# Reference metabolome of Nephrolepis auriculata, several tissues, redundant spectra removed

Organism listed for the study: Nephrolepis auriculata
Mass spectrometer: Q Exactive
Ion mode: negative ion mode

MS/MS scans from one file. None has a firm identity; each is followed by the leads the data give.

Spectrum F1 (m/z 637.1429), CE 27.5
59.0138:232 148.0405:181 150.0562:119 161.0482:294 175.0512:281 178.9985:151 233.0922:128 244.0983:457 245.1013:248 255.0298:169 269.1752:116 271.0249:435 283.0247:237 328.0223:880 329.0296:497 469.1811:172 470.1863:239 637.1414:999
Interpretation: Best ion formula, uncertain: C28H29O17-.

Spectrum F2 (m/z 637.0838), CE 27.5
75.0088:156[C2H3O3-] 109.0295:133[C6H5O2-] 121.0297:257[C7H5O2-] 145.0297:226[C9H5O2-] 161.0249:104[C9H5O3-] 173.0244:449 174.0322:108[C10H6O3-•] 185.0244:436 243.0659:146 253.0507:335[C15H9O4-] 254.0578:150 255.0661:214[C15H11O4-] 279.0667:194[C17H11O4-] 294.0534:111[C17H10O5-•] 307.0613:492[C18H11O5-] 319.0612:159[C19H11O5-] 429.0979:999 430.1029:128
Interpretation: Best ion formula, uncertain: C30H21O16-.

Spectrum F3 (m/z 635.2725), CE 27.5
148.0405:313[C8H6NO2-] 150.0563:201[C8H8NO2-] 160.0402:119[C9H6NO2-] 161.0484:580 175.0513:553[C9H7N2O2-] 202.0885:98[C12H12NO2-] 203.0465:129[C10H7N2O3-] 232.0856:102[C12H12N2O3-•] 233.0931:272[C12H13N2O3-] 244.0983:999[C14H14NO3-] 245.0956:98 288.0874:133[C13H12N4O4-•] 305.1146:306[C15H17N2O5-] 338.1146:136 442.1978:96 468.1777:599[C24H26N3O7-] 472.2084:143 635.2727:103[precursor]
Interpretation: Best ion formula, uncertain: C33H39N4O9-.

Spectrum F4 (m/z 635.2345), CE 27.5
59.0139:92[C2H3O2-] 61.9883:41 78.9590:42 93.0346:203[C6H5O-] 118.9985:40[C3H3O5-] 119.0503:83[C8H7O-] 131.0502:85[C9H7O-] 133.0659:63[C9H9O-] 145.0296:41[C9H5O2-] 147.0453:141[C9H7O2-] 149.0610:57[C9H9O2-] 159.0451:57[C10H7O2-] 177.0557:999[C10H9O3-] 265.0356:83[C12H9O7-]
Interpretation: Best ion formula, uncertain: C31H39O14-.

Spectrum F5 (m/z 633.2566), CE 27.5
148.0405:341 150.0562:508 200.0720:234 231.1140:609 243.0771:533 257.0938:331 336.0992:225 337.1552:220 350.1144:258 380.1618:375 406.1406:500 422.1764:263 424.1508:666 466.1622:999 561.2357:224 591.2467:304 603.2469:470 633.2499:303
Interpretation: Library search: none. Formula: undetermined. Mass differences fit CH2O to 603.2469, C2H2O to 591.2467. Small ions: 150.0562 C8H8NO2-, 148.0405 C8H6NO2-.

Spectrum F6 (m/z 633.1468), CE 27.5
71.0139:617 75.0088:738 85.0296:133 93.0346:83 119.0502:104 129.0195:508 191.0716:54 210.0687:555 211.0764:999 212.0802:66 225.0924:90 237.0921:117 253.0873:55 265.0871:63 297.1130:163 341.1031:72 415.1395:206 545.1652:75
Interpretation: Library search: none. Formula: undetermined. Small ions: 129.0195 C5H5O4-, 119.0502 C8H7O-, 93.0346 C6H5O-, 85.0296 C4H5O2-, 75.0088 C2H3O3-, 71.0139 C3H3O2-.

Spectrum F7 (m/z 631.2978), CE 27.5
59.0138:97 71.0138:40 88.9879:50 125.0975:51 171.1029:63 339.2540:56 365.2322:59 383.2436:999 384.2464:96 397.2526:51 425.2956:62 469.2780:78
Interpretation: Ion C30H47O14-, likely [M-H]- of C30H48O14; structure open.

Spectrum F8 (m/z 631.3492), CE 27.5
59.0137:33[C2H3O2-] 72.9931:59[C2HO3-] 167.1439:41[C11H19O-] 191.1442:53[C13H19O-] 193.1603:110[C13H21O-] 231.1752:49[C16H23O-] 233.1544:53[C15H21O2-] 261.1497:30[C16H21O3-] 275.1659:66[C17H23O3-] 319.1547:44 409.3109:40 427.3219:39[C28H43O3-] 445.3340:35[C28H45O4-] 451.3214:46 469.3322:59 513.3210:39 587.3580:100 631.3492:999[precursor]
Interpretation: Best ion formula, uncertain: C35H51O10-.
